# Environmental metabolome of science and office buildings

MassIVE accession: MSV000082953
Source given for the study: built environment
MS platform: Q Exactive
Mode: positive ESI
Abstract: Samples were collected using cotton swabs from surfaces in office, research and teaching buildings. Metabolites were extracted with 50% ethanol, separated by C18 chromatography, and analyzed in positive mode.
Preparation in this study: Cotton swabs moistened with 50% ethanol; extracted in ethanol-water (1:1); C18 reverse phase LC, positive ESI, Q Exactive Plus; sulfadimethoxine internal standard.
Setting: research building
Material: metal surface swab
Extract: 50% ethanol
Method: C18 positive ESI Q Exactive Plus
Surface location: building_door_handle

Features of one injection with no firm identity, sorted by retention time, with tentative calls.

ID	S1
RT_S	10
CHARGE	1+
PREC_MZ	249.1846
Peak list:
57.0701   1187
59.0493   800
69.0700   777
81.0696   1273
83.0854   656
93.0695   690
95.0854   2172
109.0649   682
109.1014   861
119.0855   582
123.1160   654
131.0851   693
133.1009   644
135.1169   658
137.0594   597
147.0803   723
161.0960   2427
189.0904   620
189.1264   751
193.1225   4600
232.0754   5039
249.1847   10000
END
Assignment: Ion C16H25O2+, likely [M+H]+ of C16H24O2; structure open. (p = 0.76).
Fragment ions: 249.1847 = C16H25O2+ precursor; 193.1225 = C12H17O2+ (loss of C4H8); 189.1264 = C13H17O+ (loss of C3H8O); 161.0960 = C11H13O+ (loss of C5H12O); 147.0803 = C10H11O+ (loss of C6H14O); 137.0594 = C8H9O2+ (loss of C8H16); 135.1169 = C10H15+ (loss of C6H10O2); 133.1009 = C10H13+ (loss of C6H12O2); 131.0851 = C10H11+ (loss of C6H14O2); 123.1160 = C9H15+ (loss of C7H10O2); 119.0855 = C9H11+ (loss of C7H14O2); 109.1014 = C8H13+ (loss of C8H12O2); 109.0649 = C7H9O+ (loss of C9H16O); 95.0854 = C7H11+ (loss of C9H14O2); 93.0695 = C7H9+ (loss of C9H16O2); 83.0854 = C6H11+ (loss of C10H14O2); 81.0696 = C6H9+ (loss of C10H16O2); 69.0700 = C5H9+ (loss of C11H16O2); 59.0493 = C3H7O+ (loss of C13H18O); 57.0701 = C4H9+ (loss of C12H16O2)

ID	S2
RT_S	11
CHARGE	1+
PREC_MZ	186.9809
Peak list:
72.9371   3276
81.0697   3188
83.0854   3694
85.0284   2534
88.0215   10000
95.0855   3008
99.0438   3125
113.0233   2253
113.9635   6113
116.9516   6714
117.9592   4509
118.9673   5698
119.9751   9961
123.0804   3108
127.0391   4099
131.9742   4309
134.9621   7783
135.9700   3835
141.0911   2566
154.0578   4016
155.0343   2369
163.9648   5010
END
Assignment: Reads as inorganic or metal-containing ion. This scan alone may not settle the call. (p = 0.78)

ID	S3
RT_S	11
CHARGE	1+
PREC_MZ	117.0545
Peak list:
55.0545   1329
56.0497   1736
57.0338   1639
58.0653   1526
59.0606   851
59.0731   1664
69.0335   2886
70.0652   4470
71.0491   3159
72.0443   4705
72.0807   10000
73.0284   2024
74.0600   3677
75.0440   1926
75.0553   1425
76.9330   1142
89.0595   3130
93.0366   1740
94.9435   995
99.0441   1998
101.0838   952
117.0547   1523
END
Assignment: Mass differences fit H2O to 99.0441, CO to 89.0595, C2H2O to 75.0440, CH2O2 to 71.0491. Low-mass fragments fit 99.0441 C5H7O2+, 89.0595 C4H9O2+, 75.0553 C2H7N2O+, 75.0440 C3H7O2+, 73.0284 C3H5O2+, 72.0443 C3H6NO+, 71.0491 C4H7O+, 69.0335 C4H5O+, 59.0606 C2H7N2+, 57.0338 C3H5O+, 56.0497 C3H6N+, 55.0545 C4H7+. Commonly read as 89.0595 (polyethylene glycol unit), though other structures fit.

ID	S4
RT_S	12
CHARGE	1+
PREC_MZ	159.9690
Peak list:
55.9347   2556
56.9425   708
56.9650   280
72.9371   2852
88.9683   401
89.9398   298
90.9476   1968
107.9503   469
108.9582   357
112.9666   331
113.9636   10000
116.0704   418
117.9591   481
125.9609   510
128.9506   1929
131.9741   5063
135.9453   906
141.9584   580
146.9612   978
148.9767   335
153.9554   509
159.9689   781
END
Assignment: Reads as inorganic or metal-containing ion. (p = 0.80)

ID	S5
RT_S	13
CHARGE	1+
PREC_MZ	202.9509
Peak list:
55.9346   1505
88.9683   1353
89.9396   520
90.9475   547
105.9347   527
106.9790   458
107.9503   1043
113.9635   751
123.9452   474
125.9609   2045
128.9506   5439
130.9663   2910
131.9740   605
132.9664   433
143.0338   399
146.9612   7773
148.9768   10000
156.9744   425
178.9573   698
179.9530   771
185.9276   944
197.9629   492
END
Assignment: Reads as inorganic or metal-containing ion. (p = 0.80)

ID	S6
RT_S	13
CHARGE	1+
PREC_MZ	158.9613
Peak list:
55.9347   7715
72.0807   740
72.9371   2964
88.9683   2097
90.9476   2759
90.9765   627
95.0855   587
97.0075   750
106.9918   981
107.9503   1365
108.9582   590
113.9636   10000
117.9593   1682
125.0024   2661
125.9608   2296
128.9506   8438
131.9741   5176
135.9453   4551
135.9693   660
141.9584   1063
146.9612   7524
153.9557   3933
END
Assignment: Reads as inorganic or metal-containing ion. (p = 0.80)

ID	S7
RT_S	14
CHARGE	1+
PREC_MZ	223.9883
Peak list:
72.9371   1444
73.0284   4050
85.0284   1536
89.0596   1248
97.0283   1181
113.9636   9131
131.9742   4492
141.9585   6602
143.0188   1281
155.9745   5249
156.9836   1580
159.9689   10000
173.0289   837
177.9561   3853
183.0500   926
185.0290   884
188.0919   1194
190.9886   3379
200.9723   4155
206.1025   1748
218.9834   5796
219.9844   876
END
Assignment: Reads as inorganic or metal-containing ion. (p = 0.80)

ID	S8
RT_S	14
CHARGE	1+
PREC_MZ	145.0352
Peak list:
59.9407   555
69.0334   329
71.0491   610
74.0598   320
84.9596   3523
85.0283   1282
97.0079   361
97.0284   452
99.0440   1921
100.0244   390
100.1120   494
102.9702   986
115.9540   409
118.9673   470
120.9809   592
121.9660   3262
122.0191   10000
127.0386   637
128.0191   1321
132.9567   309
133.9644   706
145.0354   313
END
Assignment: Low-mass fragments fit 99.0440 C5H7O2+, 85.0283 C4H5O2+, 71.0491 C4H7O+.

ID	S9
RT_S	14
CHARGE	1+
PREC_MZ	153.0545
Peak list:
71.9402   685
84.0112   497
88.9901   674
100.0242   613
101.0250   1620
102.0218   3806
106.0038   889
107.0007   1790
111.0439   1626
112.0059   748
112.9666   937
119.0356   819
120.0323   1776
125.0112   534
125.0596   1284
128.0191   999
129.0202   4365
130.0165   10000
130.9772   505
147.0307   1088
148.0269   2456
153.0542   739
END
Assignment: Ion formula probably C8H9O3+. Much of the strong signal is not assigned to this ion.

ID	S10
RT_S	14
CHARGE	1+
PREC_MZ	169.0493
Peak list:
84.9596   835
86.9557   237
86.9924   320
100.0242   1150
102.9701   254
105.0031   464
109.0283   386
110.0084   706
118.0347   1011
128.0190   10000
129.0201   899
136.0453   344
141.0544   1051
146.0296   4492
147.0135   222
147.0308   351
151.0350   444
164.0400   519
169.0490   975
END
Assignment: Composition C8H9O4+; not identified further. This scan alone may not settle the call. Much of the strong signal is not assigned to this ion.

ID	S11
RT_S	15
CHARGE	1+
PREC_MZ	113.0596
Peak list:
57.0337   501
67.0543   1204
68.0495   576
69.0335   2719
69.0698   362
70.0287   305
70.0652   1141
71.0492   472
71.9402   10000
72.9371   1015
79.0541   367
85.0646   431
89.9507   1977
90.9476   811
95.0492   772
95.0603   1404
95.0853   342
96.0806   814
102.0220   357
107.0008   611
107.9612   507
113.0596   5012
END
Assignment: Mass differences fit CH2O2 to 67.0543. Low-mass fragments fit 95.0492 C6H7O+, 69.0335 C4H5O+, 68.0495 C4H6N+, 67.0543 C5H7+, 57.0337 C3H5O+.

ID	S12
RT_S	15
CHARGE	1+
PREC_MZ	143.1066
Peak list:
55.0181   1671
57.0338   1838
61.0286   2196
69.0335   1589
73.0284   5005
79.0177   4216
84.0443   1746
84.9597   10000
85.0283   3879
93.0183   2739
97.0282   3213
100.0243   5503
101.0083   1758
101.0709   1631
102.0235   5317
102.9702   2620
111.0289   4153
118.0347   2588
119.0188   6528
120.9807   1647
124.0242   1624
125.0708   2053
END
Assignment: Low-mass fragments fit 101.0709 C4H9N2O+, 85.0283 C4H5O2+, 84.0443 C4H6NO+, 73.0284 C3H5O2+, 69.0335 C4H5O+, 61.0286 C2H5O2+, 57.0338 C3H5O+, 55.0181 C3H3O+. Commonly read as 84.0443 (glutamate or glutamine fragment), though other structures fit.

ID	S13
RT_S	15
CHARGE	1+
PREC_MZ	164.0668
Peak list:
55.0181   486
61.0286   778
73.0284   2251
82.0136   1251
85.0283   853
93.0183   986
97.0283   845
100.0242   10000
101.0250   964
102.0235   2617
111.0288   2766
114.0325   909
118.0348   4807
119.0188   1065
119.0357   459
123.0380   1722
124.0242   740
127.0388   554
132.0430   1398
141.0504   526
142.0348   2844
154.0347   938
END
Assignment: Low-mass fragments fit 97.0283 C5H5O2+, 85.0283 C4H5O2+, 73.0284 C3H5O2+, 61.0286 C2H5O2+.

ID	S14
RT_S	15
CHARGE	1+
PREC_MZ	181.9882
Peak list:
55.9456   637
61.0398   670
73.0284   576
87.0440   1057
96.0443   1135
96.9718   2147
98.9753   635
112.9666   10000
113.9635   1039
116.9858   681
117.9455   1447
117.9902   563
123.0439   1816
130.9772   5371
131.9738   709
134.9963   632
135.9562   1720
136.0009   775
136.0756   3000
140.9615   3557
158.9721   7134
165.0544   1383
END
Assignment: Reads as inorganic or metal-containing ion. This scan alone may not settle the call. (p = 0.78)

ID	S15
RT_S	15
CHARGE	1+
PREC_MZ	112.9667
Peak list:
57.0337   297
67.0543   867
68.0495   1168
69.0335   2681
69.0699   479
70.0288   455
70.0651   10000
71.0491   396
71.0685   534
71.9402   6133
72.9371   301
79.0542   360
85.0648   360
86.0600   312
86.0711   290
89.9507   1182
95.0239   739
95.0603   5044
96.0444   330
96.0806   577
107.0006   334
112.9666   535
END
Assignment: No annotation.
